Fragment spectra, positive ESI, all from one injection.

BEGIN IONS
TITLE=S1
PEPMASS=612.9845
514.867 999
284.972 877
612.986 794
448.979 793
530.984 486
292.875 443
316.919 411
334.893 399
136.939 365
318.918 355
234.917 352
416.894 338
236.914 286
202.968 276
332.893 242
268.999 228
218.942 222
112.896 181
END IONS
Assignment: Likely inorganic or metal-containing ion. RT = 0.4 min

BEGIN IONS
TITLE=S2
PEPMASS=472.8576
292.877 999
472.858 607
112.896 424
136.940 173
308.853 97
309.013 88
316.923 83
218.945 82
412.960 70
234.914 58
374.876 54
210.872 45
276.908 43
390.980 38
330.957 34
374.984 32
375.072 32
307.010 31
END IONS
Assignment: Likely inorganic or metal-containing ion. RT = 0.5 min

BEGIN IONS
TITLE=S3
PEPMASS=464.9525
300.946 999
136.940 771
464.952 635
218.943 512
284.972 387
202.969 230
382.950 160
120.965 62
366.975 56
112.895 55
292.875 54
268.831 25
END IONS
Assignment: Likely inorganic or metal-containing ion. RT = 0.4 min

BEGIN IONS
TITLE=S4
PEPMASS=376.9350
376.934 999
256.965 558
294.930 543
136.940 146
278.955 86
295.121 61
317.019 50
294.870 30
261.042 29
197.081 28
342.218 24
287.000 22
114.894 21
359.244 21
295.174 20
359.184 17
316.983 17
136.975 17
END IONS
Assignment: Likely inorganic or metal-containing ion. RT = 0.5 min

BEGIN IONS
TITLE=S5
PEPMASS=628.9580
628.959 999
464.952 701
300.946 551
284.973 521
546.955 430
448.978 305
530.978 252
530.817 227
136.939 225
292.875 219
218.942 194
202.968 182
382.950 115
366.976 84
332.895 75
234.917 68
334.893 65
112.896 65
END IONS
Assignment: Likely inorganic or metal-containing ion. RT = 0.4 min

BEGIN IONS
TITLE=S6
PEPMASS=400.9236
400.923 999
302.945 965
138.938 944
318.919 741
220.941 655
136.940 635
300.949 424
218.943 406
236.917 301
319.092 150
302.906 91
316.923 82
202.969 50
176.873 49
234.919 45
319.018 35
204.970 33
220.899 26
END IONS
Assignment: Likely inorganic or metal-containing ion. RT = 0.4 min

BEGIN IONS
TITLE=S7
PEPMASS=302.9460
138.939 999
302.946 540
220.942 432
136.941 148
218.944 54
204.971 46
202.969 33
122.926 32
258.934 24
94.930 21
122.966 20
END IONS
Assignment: Likely inorganic or metal-containing ion. RT = 0.4 min

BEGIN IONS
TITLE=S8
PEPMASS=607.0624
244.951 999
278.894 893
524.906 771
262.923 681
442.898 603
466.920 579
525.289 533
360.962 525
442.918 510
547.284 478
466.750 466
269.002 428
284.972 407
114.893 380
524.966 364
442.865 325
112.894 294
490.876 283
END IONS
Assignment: Likely inorganic or metal-containing ion. RT = 0.4 min

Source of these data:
Run type: pooled QC
Method: QTOF positive mode
Project: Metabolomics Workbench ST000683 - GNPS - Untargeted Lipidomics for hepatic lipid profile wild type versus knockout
